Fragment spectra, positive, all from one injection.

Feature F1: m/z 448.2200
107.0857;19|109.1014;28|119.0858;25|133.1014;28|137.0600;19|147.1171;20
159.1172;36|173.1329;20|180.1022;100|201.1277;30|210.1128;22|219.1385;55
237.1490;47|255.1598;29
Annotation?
Small ions: 173.1329 C13H17+, 159.1172 C12H15+, 147.1171 C11H15+, 133.1014 C10H13+, 119.0858 C9H11+, 109.1014 C8H13+, 107.0857 C8H11+. Formula candidates: C20H34NO10+ (96% of fragment height). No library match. tR 3.0 min.

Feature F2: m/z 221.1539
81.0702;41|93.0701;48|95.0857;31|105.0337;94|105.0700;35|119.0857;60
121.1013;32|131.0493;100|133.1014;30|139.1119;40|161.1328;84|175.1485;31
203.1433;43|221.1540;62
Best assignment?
Composition C14H21O2+; not identified further. Confidence 1.00. tR 2.9 min.
Peak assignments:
  m/z 81.0702 C6H9+
  m/z 93.0701 C7H9+
  m/z 95.0857 C7H11+
  m/z 105.0337 C7H5O+
  m/z 105.0700 C8H9+
  m/z 119.0857 C9H11+
  m/z 121.1013 C9H13+
  m/z 133.1014 C10H13+
  m/z 139.1119 C9H15O+
  m/z 161.1328 C12H17+
  m/z 175.1485 C13H19+
  m/z 203.1433 C14H19O+
  m/z 221.1540 precursor

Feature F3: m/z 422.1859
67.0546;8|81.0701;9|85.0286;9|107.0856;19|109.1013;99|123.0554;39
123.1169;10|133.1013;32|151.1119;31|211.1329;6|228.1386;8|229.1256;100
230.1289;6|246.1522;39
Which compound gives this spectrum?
Neutral losses: C6H8O6 to 246.1522. Small ions: 133.1013 C10H13+, 123.1169 C9H15+, 109.1013 C8H13+, 107.0856 C8H11+, 85.0286 C4H5O2+, 81.0701 C6H9+, 67.0546 C5H7+. No formula scored well. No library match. tR 3.0 min.

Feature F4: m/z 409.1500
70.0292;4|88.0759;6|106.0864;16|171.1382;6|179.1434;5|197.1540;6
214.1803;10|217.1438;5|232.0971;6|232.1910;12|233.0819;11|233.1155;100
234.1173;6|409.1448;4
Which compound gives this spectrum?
C20H25O9+; most likely C20H24O9 as [M+H]+. No structure assigned. tR 3.0 min.

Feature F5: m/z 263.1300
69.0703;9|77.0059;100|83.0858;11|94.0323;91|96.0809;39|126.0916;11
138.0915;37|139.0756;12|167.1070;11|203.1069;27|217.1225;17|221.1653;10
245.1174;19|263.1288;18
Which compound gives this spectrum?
Composition C15H19O4+; not identified further. Much of the strong signal is not assigned to this ion. tR 2.9 min.

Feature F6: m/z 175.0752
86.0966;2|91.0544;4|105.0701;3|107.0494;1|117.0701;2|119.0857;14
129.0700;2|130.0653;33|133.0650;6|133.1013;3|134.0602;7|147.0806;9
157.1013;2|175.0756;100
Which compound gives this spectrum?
Tentative composition C11H11O2+. tR 2.9 min.

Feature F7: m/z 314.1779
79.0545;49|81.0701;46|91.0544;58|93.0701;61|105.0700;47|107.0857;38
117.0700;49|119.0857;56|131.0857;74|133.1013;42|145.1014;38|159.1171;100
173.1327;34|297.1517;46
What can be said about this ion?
Tentative composition C16H28NO3S+. A better scan would help confirm this. Confidence 0.59. tR 3.0 min.
Peak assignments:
  m/z 79.0545 C6H7+
  m/z 81.0701 C6H9+
  m/z 91.0544 C7H7+
  m/z 93.0701 C7H9+
  m/z 105.0700 C8H9+
  m/z 107.0857 C8H11+
  m/z 117.0700 C9H9+
  m/z 119.0857 C9H11+
  m/z 131.0857 C10H11+
  m/z 133.1013 C10H13+
  m/z 145.1014 C11H13+
  m/z 159.1171 C12H15+
  m/z 173.1327 C13H17+
  m/z 297.1517 C16H25O3S+

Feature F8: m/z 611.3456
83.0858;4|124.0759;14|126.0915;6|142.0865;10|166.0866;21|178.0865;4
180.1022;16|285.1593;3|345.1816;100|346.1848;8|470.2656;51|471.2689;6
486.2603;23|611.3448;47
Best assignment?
C33H47N4O7+; most likely C33H46N4O7 as [M+H]+. No structure assigned. Confidence 0.88. tR 2.9 min.
Structure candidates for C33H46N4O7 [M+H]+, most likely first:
  CCC1C(C=C2NC(Cc3[nH]c(CC4NC(=O)C(C(C)O)=C4C)c(C)c3CCC(=O)O)=C(CCC(=O)O)C2C)NC(=O)C1C, p=9%
  CCC1C(CC2=NC(Cc3[nH]c(CC4NC(=O)C(CCO)=C4C)c(C)c3CCC(=O)O)C(CCC(=O)O)=C2C)NC(=O)C1C (in silico), p=7%
  CCC1=C(C)C(Cc2[nH]c(Cc3[nH]c(CC4NC(=O)C(C)C4CCO)c(C)c3CCC(=O)O)c(CCC(=O)O)c2C)NC1=O (in silico), p=4%
  not listed, p=80%
Peak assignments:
  m/z 124.0759 C7H10NO+
  m/z 126.0915 C7H12NO+
  m/z 142.0865 C7H12NO2+
  m/z 166.0866 C9H12NO2+
  m/z 180.1022 C10H14NO2+
  m/z 345.1816 C19H25N2O4+
  m/z 470.2656 C26H36N3O5+
  m/z 486.2603 C26H36N3O6+
  m/z 611.3448 precursor

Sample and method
Source: Homo sapiens
MS platform: Q Exactive
Study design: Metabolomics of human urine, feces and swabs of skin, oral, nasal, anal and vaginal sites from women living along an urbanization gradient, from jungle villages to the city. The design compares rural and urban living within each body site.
This injection: extract: methanol; material: urine; clinical group: healthy; method: C18 positive ESI, Q Exactive
Dataset: Amerindians UrbanizationGradient
Repository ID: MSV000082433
